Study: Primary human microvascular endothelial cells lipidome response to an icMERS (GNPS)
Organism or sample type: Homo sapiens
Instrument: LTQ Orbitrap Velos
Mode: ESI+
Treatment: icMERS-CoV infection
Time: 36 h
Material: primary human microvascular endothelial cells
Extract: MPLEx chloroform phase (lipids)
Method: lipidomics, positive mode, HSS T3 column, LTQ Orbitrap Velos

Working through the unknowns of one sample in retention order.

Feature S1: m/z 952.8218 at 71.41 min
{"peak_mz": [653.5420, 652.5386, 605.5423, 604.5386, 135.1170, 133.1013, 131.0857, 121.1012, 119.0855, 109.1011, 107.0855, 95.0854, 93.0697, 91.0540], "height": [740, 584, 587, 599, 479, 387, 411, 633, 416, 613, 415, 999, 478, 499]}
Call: Tentative composition C61H108NO6+.

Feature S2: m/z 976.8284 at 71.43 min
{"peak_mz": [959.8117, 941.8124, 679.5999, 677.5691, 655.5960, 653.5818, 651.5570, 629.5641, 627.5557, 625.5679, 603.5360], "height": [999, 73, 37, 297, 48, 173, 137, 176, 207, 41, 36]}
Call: Tentative composition C63H110NO6+.

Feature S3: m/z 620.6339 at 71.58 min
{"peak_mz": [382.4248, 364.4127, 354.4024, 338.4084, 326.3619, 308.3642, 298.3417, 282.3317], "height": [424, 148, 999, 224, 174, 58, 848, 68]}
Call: The ion is C41H82NO2+. This scan alone may not settle the call. Some main peaks are unassigned, so the spectrum may be mixed.

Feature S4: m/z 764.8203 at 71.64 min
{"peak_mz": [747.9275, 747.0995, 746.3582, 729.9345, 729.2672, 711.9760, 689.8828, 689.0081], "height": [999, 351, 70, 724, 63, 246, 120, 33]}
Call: Tentative composition C51H106NO2+. This scan alone may not settle the call. Some main peaks are unassigned, so the spectrum may be mixed.

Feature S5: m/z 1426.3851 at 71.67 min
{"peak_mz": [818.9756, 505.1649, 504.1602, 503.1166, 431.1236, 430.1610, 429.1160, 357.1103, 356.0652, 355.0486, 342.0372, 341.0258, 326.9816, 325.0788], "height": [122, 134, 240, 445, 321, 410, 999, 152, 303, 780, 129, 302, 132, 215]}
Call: Reads as siloxane background ion. This scan alone may not settle the call.

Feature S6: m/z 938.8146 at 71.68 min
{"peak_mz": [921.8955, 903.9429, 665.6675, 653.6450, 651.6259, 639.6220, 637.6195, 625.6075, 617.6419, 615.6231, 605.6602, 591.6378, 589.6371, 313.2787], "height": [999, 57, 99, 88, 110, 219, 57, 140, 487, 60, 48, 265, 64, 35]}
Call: Tentative composition C60H108NO6+. This scan alone may not settle the call.

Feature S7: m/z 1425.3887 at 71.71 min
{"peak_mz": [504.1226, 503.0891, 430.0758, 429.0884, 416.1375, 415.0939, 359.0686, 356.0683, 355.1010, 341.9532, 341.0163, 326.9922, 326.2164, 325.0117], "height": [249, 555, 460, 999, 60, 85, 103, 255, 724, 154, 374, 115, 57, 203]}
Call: Reads as siloxane background ion. This scan alone may not settle the call.

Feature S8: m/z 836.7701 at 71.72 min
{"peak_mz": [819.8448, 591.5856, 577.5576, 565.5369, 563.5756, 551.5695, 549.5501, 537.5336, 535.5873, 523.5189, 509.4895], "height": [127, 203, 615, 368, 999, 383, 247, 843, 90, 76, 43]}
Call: The ion is C52H102NO6+. This scan alone may not settle the call.

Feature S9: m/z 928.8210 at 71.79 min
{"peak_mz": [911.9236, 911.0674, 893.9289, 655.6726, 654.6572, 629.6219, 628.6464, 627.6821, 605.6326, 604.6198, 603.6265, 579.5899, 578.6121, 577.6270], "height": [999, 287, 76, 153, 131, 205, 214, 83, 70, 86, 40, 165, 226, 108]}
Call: Tentative composition C59H108NO6+. The selected precursor is its M+2 isotope peak.

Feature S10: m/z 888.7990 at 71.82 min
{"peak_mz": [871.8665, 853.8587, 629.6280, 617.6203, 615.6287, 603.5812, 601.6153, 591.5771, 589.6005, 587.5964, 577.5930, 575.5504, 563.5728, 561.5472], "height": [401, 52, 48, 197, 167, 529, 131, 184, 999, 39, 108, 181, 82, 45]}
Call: The ion is C56H106NO6+. This scan alone may not settle the call.

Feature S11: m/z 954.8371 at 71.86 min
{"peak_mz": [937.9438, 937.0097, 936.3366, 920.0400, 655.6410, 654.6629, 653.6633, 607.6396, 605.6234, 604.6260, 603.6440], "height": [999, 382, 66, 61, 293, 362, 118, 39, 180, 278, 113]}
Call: Tentative composition C61H110NO6+. The selected precursor is its M+2 isotope peak.

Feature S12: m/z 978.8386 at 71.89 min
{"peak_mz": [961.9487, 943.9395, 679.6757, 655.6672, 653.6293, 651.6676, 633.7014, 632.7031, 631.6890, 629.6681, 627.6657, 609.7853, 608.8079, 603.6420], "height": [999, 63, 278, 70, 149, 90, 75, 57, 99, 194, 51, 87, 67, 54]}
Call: The ion is C63H110NO6+. The selected precursor is its M+2 isotope peak.

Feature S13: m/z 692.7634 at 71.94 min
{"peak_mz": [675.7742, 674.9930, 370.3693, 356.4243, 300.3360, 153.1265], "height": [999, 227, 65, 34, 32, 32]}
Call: Reads as inorganic or metal-containing ion. This scan alone may not settle the call.

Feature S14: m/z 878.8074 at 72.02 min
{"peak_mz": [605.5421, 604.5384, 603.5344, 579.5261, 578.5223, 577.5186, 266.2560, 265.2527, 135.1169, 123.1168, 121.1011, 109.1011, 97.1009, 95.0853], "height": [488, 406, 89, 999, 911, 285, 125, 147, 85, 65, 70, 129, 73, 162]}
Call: Fragments with one fitting formula: 135.1169 C10H15+, 123.1168 C9H15+, 121.1011 C9H13+, 109.1011 C8H13+, 97.1009 C7H13+, 95.0853 C7H11+.

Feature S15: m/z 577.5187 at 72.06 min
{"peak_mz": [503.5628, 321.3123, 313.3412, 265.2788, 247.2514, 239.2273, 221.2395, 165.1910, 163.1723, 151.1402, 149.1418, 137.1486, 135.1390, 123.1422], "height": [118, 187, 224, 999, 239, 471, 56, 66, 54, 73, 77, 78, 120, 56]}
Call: The ion is C37H69O4+. This scan alone may not settle the call.
